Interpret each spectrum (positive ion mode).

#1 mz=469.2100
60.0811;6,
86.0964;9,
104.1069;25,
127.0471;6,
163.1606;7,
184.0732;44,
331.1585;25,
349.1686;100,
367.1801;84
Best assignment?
Small ions: 104.1069 C5H14NO+, 86.0964 C5H12N+, 60.0811 C3H10N+. Commonly read as 104.1069 (choline), though other structures fit. No confident formula. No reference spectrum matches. It comes off at 340 s.

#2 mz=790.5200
86.0966;13 (C5H12N+),
124.9995;3,
184.0733;100 (C5H15NO4P+),
185.0767;12
Identity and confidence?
Tentative composition C41H77NO11P+. It comes off at 462 s.
Ranked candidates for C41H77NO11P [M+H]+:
- CCCCCCCCCCCCCCC(=O)OCC(COP(=O)(O)OCC[N+](C)(C)C)OC(=O)CC=CCC1C(O)CC(O)C1C=CC(O)CCCCC: 0.10
- CCCCCCCCCCCCCCC(=O)OC(COC(=O)CC=CCC1C(O)CC(O)C1C=CC(O)CCCCC)COP(=O)(O)OCC[N+](C)(C)C: 0.10
- CCCCCCCCCCCCCCCC(=O)OCC(COP(=O)(O)OCC[N+](C)(C)C)OC(=O)CCCCCCCC(C=CC=O)OC1CCCCO1: 0.04
- something else: 0.76

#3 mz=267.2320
57.0704;24 (C4H9+),
67.0547;24 (C5H7+),
69.0702;13 (C5H9+),
71.0858;23 (C5H11+),
81.0701;32 (C6H9+),
95.0854;44 (C7H11+),
109.1014;37 (C8H13+),
123.1172;13 (C9H15+),
174.9005;13,
192.9113;23,
202.8958;45,
217.1954;35 (C16H25+ loss of CH6O2),
220.9063;100,
235.2062;22 (C16H27O+ loss of CH4O)
Identity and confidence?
Tentative composition C17H31O2+. It comes off at 414 s.

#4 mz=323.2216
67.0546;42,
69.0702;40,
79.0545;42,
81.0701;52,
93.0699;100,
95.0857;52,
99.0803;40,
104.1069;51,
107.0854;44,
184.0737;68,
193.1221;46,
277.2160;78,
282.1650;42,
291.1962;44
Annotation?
Mass differences fit CH4O to 291.1962, CH2O2 to 277.2160. Small ions: 107.0854 C8H11+, 104.1069 C5H14NO+, 99.0803 C6H11O+, 95.0857 C7H11+, 93.0699 C7H9+, 81.0701 C6H9+, 79.0545 C6H7+, 69.0702 C5H9+, 67.0546 C5H7+. Commonly read as 104.1069 (choline), though other structures fit. No confident formula. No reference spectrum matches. It comes off at 413 s.

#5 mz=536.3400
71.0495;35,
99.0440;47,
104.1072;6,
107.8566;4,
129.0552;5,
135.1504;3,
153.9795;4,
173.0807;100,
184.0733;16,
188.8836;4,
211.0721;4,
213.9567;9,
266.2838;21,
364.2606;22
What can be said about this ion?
Small ions: 104.1072 C5H14NO+, 99.0440 C5H7O2+, 71.0495 C4H7O+. Candidate ion formulas, none certain: C24H51NNaO10+, score 0.28. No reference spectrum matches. It comes off at 405 s.

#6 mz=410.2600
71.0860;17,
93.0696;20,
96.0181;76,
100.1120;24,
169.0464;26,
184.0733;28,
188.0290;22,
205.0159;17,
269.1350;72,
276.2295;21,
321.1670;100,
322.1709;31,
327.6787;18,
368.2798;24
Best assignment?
Tentative composition C21H38NaO6+. What was isolated is the M+1 isotope of that ion. It comes off at 360 s.

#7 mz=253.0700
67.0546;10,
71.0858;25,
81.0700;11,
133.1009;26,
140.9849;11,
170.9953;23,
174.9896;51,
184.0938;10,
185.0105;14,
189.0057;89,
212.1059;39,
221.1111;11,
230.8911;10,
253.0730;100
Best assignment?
Small ions: 81.0700 C6H9+, 71.0858 C5H11+, 67.0546 C5H7+. No confident formula. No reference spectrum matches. It comes off at 335 s.

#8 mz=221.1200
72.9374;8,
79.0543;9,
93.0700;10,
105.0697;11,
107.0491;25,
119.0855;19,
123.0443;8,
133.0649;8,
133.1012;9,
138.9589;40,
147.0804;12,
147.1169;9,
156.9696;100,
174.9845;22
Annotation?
No confident formula. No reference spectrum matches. It comes off at 285 s.

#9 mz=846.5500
86.0965;13 (C5H12N+),
104.1068;10 (C5H14NO+),
125.0001;3,
184.0733;100 (C5H15NO4P+)
Annotation?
A weak lead: PC 36:4;O4, C44H80NO12P, [M+H]+. It comes off at 372 s.

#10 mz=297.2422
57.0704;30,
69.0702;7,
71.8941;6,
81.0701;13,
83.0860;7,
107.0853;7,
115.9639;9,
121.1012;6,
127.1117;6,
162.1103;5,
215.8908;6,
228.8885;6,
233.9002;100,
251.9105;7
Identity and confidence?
Tentative composition C18H33O3+. Much of the strong signal is not assigned to this ion. It comes off at 482 s.

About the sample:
Sample origin: Mus musculus
MS platform: Q Exactive
Study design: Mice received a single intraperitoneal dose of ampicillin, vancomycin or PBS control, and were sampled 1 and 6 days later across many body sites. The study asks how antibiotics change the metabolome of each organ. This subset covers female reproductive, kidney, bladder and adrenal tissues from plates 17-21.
Extract: methanol-water (1:1)
Method: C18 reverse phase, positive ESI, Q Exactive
Sex: female
Title: ABX 3D Mouse Plates 17-21
MassIVE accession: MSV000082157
